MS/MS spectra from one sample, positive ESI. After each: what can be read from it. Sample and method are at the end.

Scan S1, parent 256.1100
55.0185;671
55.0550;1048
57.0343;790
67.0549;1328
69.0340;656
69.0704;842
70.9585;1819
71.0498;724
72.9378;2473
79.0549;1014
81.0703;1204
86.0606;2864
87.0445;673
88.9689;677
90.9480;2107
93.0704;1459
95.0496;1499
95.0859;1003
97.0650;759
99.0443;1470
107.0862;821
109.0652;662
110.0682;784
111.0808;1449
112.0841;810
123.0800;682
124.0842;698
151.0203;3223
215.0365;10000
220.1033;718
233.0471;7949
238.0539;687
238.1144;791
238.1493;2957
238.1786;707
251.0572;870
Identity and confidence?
Probably not a sample metabolite as such: iron adduct ion, FeC10H25O2Na+. Retention 173 s.

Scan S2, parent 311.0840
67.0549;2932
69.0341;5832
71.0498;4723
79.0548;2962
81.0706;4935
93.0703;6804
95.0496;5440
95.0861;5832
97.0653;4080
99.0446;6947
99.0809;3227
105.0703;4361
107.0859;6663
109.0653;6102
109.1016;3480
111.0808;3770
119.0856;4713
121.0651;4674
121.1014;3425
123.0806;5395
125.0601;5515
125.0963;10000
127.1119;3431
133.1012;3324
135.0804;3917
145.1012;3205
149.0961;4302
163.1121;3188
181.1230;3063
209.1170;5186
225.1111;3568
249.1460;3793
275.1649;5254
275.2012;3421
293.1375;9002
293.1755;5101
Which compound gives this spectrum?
By mass alone: 145.1012 C11H13+, 125.0601 C7H9O2+, 121.0651 C8H9O+, 119.0856 C9H11+, 111.0808 C7H11O+, 109.1016 C8H13+, 109.0653 C7H9O+, 107.0859 C8H11+, 105.0703 C8H9+, 99.0809 C6H11O+, 99.0446 C5H7O2+, 97.0653 C6H9O+, 95.0861 C7H11+, 95.0496 C6H7O+, 93.0703 C7H9+. Retention 173 s.

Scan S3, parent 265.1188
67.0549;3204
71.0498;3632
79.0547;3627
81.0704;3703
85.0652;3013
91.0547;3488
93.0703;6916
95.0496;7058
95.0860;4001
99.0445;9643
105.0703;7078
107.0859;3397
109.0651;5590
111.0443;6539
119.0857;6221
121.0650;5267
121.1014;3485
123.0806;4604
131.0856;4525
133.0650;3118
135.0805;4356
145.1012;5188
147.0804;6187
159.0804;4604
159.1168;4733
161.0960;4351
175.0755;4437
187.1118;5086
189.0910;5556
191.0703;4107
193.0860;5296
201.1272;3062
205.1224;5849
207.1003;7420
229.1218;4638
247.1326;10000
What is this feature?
The ion is C13H17N2O4+. This scan alone may not settle the call. Retention 173 s.
Peak formulas, by exact mass: 67.0549 C5H7+ | 71.0498 C4H7O+ | 79.0547 C6H7+ | 81.0704 C6H9+ | 85.0652 C5H9O+ | 91.0547 C7H7+ | 93.0703 C7H9+ | 95.0496 C6H7O+ | 95.0860 C7H11+ | 99.0445 C5H7O2+ | 105.0703 C8H9+ | 107.0859 C8H11+ | 109.0651 C7H9O+ | 111.0443 C6H7O2+ | 119.0857 C9H11+ | 121.0650 C8H9O+ | 123.0806 C8H11O+ | 131.0856 C10H11+ | 133.0650 C9H9O+ | 135.0805 C9H11O+ | 145.1012 C11H13+ | 147.0804 C10H11O+ | 159.0804 C11H11O+ | 159.1168 C12H15+ | 161.0960 C11H13O+ | 175.0755 C11H11O2+ | 189.0910 C12H13O2+ | 191.0703 C11H11O3+ | 193.0860 C11H13O3+

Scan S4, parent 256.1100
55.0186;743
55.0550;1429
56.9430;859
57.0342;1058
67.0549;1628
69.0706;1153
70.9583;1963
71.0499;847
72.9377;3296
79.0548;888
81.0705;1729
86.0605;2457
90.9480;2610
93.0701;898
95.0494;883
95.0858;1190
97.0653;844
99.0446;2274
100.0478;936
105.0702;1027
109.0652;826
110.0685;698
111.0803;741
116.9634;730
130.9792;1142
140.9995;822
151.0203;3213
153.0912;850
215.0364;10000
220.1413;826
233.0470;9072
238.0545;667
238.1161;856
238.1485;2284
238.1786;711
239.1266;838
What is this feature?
Probably not a sample metabolite as such: iron adduct ion, FeC10H25O2Na+. Retention 174 s.

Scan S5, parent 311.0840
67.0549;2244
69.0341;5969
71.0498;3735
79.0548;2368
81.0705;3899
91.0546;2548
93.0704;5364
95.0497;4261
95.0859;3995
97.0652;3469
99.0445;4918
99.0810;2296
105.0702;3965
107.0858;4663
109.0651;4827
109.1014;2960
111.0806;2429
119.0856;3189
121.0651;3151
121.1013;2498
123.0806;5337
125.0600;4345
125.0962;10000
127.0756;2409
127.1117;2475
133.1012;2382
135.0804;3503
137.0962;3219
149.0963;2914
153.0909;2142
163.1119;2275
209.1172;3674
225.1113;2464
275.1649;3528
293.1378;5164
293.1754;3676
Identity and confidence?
By mass alone: 127.0756 C7H11O2+, 125.0600 C7H9O2+, 121.0651 C8H9O+, 119.0856 C9H11+, 111.0806 C7H11O+, 109.1014 C8H13+, 109.0651 C7H9O+, 107.0858 C8H11+, 105.0702 C8H9+, 99.0445 C5H7O2+, 97.0652 C6H9O+, 95.0859 C7H11+, 95.0497 C6H7O+, 93.0704 C7H9+, 91.0546 C7H7+. Commonly read as 91.0546 (benzyl or tropylium), though other structures fit. Retention 174 s.

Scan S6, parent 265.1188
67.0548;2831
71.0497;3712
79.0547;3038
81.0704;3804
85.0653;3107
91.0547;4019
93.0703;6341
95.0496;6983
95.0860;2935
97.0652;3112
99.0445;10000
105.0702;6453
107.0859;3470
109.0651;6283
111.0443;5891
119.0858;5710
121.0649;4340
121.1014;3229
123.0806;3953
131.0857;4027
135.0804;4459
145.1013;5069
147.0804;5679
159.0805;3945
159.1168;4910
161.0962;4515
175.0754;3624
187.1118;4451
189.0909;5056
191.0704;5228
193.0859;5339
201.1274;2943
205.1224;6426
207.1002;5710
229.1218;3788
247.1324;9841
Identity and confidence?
The ion is C13H17N2O4+. This scan alone may not settle the call. Retention 174 s.
Peak formulas, by exact mass: 67.0548 C5H7+ | 71.0497 C4H7O+ | 79.0547 C6H7+ | 81.0704 C6H9+ | 85.0653 C5H9O+ | 91.0547 C7H7+ | 93.0703 C7H9+ | 95.0496 C6H7O+ | 95.0860 C7H11+ | 97.0652 C6H9O+ | 99.0445 C5H7O2+ | 105.0702 C8H9+ | 107.0859 C8H11+ | 109.0651 C7H9O+ | 111.0443 C6H7O2+ | 119.0858 C9H11+ | 121.0649 C8H9O+ | 123.0806 C8H11O+ | 131.0857 C10H11+ | 135.0804 C9H11O+ | 145.1013 C11H13+ | 147.0804 C10H11O+ | 159.0805 C11H11O+ | 159.1168 C12H15+ | 161.0962 C11H13O+ | 175.0754 C11H11O2+ | 189.0909 C12H13O2+ | 191.0704 C11H11O3+ | 193.0859 C11H13O3+

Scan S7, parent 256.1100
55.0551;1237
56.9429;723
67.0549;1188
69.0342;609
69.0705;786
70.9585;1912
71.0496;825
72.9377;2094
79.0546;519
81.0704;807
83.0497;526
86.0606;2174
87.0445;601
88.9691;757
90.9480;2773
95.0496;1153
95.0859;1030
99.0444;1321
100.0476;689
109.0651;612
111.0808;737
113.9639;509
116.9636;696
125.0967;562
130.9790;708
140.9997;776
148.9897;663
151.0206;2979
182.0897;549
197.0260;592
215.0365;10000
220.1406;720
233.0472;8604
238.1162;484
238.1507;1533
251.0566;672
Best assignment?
Probably not a sample metabolite as such: iron adduct ion, FeC10H25O2Na+. Retention 174 s.

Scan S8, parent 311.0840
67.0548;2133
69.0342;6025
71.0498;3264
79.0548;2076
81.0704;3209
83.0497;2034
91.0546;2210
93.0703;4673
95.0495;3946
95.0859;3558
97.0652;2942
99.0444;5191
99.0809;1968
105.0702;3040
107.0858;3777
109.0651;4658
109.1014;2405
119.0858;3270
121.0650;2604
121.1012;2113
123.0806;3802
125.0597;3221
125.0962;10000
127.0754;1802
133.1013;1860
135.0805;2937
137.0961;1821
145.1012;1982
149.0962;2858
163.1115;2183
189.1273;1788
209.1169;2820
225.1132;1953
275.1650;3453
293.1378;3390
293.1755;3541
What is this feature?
By mass alone: 145.1012 C11H13+, 127.0754 C7H11O2+, 125.0597 C7H9O2+, 121.0650 C8H9O+, 119.0858 C9H11+, 109.1014 C8H13+, 109.0651 C7H9O+, 107.0858 C8H11+, 105.0702 C8H9+, 99.0809 C6H11O+, 99.0444 C5H7O2+, 97.0652 C6H9O+, 95.0859 C7H11+, 95.0495 C6H7O+, 93.0703 C7H9+, 91.0546 C7H7+, 81.0704 C6H9+. Commonly read as 91.0546 (benzyl or tropylium), though other structures fit. Retention 174 s.

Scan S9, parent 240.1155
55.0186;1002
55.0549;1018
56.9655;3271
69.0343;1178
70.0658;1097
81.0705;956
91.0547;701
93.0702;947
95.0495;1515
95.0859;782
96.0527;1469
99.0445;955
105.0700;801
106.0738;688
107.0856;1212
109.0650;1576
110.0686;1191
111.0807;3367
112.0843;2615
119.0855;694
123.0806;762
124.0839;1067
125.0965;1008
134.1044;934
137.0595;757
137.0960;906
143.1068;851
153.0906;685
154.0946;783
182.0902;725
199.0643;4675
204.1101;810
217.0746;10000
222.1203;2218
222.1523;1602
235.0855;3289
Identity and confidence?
By mass alone: 137.0960 C9H13O+, 125.0965 C8H13O+, 123.0806 C8H11O+, 119.0855 C9H11+, 111.0807 C7H11O+, 109.0650 C7H9O+, 107.0856 C8H11+, 105.0700 C8H9+, 95.0859 C7H11+, 95.0495 C6H7O+, 93.0702 C7H9+, 91.0547 C7H7+. Retention 175 s.

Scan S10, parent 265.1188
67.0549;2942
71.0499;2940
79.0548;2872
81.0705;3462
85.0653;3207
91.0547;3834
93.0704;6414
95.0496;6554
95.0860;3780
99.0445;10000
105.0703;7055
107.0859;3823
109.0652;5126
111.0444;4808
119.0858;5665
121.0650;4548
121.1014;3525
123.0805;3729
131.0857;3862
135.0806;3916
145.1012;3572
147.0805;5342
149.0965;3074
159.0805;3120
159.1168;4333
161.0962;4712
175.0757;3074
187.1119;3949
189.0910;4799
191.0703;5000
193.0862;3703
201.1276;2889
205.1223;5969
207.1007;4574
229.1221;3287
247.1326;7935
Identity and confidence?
The ion is C13H17N2O4+. This scan alone may not settle the call. Retention 175 s.
Peak formulas, by exact mass: 67.0549 C5H7+ | 71.0499 C4H7O+ | 79.0548 C6H7+ | 81.0705 C6H9+ | 85.0653 C5H9O+ | 91.0547 C7H7+ | 93.0704 C7H9+ | 95.0496 C6H7O+ | 95.0860 C7H11+ | 99.0445 C5H7O2+ | 105.0703 C8H9+ | 107.0859 C8H11+ | 109.0652 C7H9O+ | 111.0444 C6H7O2+ | 119.0858 C9H11+ | 121.0650 C8H9O+ | 123.0805 C8H11O+ | 131.0857 C10H11+ | 135.0806 C9H11O+ | 145.1012 C11H13+ | 147.0805 C10H11O+ | 149.0965 C10H13O+ | 159.0805 C11H11O+ | 159.1168 C12H15+ | 161.0962 C11H13O+ | 175.0757 C11H11O2+ | 189.0910 C12H13O2+ | 191.0703 C11H11O3+ | 193.0862 C11H13O3+

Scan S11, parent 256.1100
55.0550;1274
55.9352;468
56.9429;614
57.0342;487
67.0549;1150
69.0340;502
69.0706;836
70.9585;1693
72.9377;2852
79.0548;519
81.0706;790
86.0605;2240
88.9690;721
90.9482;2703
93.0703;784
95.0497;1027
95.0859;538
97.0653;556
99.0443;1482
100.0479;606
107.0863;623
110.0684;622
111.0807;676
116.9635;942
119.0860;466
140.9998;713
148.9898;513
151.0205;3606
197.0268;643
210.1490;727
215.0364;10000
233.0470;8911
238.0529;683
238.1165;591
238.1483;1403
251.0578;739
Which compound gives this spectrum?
Probably not a sample metabolite as such: iron adduct ion, FeC10H25O2Na+. Retention 175 s.

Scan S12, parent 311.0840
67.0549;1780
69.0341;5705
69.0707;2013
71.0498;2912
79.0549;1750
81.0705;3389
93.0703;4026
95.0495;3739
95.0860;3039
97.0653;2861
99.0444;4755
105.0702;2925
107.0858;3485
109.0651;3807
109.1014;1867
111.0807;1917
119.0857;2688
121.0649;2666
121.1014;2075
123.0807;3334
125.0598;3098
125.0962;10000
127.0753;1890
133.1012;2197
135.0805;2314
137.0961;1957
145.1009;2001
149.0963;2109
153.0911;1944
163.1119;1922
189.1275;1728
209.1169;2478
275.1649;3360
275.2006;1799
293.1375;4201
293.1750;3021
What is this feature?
By mass alone: 145.1009 C11H13+, 127.0753 C7H11O2+, 125.0598 C7H9O2+, 121.0649 C8H9O+, 119.0857 C9H11+, 111.0807 C7H11O+, 109.1014 C8H13+, 109.0651 C7H9O+, 107.0858 C8H11+, 105.0702 C8H9+, 99.0444 C5H7O2+, 97.0653 C6H9O+, 95.0860 C7H11+, 95.0495 C6H7O+, 93.0703 C7H9+. Retention 175 s.

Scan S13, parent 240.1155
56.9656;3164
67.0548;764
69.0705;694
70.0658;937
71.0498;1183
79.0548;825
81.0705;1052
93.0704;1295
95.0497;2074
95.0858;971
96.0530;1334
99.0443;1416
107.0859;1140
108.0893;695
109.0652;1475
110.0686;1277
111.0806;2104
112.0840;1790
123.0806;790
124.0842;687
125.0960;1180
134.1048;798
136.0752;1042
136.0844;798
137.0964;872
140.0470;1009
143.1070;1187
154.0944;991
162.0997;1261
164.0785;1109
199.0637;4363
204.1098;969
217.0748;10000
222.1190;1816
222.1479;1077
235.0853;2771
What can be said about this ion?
By mass alone: 137.0964 C9H13O+, 125.0960 C8H13O+, 123.0806 C8H11O+, 111.0806 C7H11O+, 109.0652 C7H9O+, 107.0859 C8H11+, 95.0858 C7H11+, 95.0497 C6H7O+, 93.0704 C7H9+. Retention 175 s.

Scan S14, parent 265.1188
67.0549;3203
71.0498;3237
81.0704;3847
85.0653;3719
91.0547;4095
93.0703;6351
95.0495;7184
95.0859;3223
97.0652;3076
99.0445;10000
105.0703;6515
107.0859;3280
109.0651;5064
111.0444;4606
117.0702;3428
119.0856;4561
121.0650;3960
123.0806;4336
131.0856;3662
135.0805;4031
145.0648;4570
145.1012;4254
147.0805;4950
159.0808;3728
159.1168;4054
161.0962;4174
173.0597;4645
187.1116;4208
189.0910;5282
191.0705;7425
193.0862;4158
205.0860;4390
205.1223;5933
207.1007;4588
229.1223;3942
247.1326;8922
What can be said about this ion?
The ion is C13H17N2O4+. This scan alone may not settle the call. Retention 175 s.
Peak formulas, by exact mass: 67.0549 C5H7+ | 71.0498 C4H7O+ | 81.0704 C6H9+ | 85.0653 C5H9O+ | 91.0547 C7H7+ | 93.0703 C7H9+ | 95.0495 C6H7O+ | 95.0859 C7H11+ | 97.0652 C6H9O+ | 99.0445 C5H7O2+ | 105.0703 C8H9+ | 107.0859 C8H11+ | 109.0651 C7H9O+ | 111.0444 C6H7O2+ | 117.0702 C9H9+ | 119.0856 C9H11+ | 121.0650 C8H9O+ | 123.0806 C8H11O+ | 131.0856 C10H11+ | 135.0805 C9H11O+ | 145.0648 C10H9O+ | 145.1012 C11H13+ | 147.0805 C10H11O+ | 159.0808 C11H11O+ | 159.1168 C12H15+ | 161.0962 C11H13O+ | 173.0597 C11H9O2+ | 189.0910 C12H13O2+ | 191.0705 C11H11O3+ | 193.0862 C11H13O3+ | 205.0860 C12H13O3+

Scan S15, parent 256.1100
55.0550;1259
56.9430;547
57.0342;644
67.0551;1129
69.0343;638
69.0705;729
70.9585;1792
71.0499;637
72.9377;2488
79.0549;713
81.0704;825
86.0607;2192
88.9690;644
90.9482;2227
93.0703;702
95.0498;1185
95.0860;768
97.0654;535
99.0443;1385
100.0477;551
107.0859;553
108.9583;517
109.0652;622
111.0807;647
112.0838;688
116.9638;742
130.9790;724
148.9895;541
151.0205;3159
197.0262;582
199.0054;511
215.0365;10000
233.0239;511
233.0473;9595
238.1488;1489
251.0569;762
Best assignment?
Probably not a sample metabolite as such: iron adduct ion, FeC10H25O2Na+. Retention 176 s.

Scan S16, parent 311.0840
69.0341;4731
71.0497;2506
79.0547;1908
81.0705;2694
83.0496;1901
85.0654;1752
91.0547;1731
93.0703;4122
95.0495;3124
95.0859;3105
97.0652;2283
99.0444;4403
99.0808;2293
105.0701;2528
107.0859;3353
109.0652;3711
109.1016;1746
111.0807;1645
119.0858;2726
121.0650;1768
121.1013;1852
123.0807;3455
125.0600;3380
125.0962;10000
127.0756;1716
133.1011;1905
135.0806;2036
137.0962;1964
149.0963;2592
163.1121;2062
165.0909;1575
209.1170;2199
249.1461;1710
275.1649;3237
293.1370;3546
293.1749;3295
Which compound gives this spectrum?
By mass alone: 127.0756 C7H11O2+, 125.0600 C7H9O2+, 121.0650 C8H9O+, 119.0858 C9H11+, 111.0807 C7H11O+, 109.1016 C8H13+, 109.0652 C7H9O+, 107.0859 C8H11+, 105.0701 C8H9+, 99.0808 C6H11O+, 99.0444 C5H7O2+, 97.0652 C6H9O+, 95.0859 C7H11+, 95.0495 C6H7O+, 93.0703 C7H9+, 91.0547 C7H7+, 83.0496 C5H7O+, 79.0547 C6H7+. Commonly read as 91.0547 (benzyl or tropylium), though other structures fit. Retention 176 s.

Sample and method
Source given for the study: chemicals
Instrument: Q Exactive Plus
Preparation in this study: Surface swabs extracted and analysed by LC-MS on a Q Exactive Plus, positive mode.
Method: positive mode, Q Exactive Plus
Material: surface swab
Setting: water fountain
Title: 06242021-swab-project- -run-by
